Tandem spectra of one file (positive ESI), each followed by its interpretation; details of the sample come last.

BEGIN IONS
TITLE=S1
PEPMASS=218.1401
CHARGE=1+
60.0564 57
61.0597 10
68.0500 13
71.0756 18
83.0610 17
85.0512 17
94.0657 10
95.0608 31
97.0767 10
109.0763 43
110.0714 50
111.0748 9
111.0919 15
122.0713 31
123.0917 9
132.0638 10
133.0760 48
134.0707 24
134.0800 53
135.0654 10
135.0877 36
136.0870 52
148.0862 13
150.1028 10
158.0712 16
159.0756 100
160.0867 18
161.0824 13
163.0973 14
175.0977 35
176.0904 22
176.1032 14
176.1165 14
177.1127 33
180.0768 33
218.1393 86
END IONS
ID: Composition C11H16N5+; not identified further. A better scan would help confirm this. Retention time: 9.7 min.
Peak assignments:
- m/z 68.0500 C4H6N+
- m/z 83.0610 C4H7N2+
- m/z 94.0657 C6H8N+
- m/z 95.0608 C5H7N2+
- m/z 97.0767 C5H9N2+
- m/z 109.0763 C6H9N2+
- m/z 110.0714 C5H8N3+
- m/z 111.0919 C6H11N2+
- m/z 122.0713 C6H8N3+ (loss of C5H8N2)
- m/z 123.0917 C7H11N2+ (loss of C4H5N3)
- m/z 133.0760 C8H9N2+ (loss of C3H7N3)
- m/z 134.0707 C7H8N3+ (loss of C4H8N2)
- m/z 136.0870 C7H10N3+ (loss of C4H6N2)
- m/z 150.1028 C8H12N3+ (loss of C3H4N2)
- m/z 158.0712 C9H8N3+ (loss of C2H8N2)
- m/z 160.0867 C9H10N3+ (loss of C2H6N2)
- m/z 163.0973 C8H11N4+ (loss of C3H5N)
- m/z 175.0977 C9H11N4+ (loss of C2H5N)
- m/z 218.1393 precursor

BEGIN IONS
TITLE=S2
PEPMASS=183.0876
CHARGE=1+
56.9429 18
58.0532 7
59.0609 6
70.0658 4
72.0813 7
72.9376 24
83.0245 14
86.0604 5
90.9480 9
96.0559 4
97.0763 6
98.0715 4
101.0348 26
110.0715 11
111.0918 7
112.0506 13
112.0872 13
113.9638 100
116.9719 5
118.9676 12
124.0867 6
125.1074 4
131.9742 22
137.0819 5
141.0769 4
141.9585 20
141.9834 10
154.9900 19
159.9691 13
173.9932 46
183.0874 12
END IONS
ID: Tentative composition C7H11N4O2+. Another ion of the same compound would help confirm this. Much of the strong signal is not assigned to this ion. Retention time: 11.8 min.

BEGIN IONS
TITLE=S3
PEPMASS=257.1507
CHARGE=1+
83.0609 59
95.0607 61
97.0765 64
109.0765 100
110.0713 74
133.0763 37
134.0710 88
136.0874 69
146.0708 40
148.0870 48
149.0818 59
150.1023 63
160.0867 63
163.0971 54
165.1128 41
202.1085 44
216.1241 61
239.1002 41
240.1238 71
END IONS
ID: Tentative composition C13H17N6+. Retention time: 10.9 min.
Peak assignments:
- m/z 83.0609 C4H7N2+
- m/z 95.0607 C5H7N2+
- m/z 97.0765 C5H9N2+
- m/z 109.0765 C6H9N2+
- m/z 110.0713 C5H8N3+
- m/z 133.0763 C8H9N2+
- m/z 134.0710 C7H8N3+
- m/z 136.0874 C7H10N3+
- m/z 146.0708 C8H8N3+
- m/z 148.0870 C8H10N3+
- m/z 149.0818 C7H9N4+
- m/z 150.1023 C8H12N3+
- m/z 160.0867 C9H10N3+ (loss of C4H7N3)
- m/z 202.1085 C10H12N5+ (loss of C3H5N)
- m/z 216.1241 C11H14N5+ (loss of C2H3N)
- m/z 240.1238 C13H14N5+ (loss of NH3)

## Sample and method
Acquired on: Q Exactive Plus
Setting: city: Binger
Method: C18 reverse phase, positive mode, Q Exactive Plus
Material: backyard soil
Extract: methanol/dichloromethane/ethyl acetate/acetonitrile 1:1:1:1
State: OK
Project: Universtiy of Oklahoma USA soils 2019
Repository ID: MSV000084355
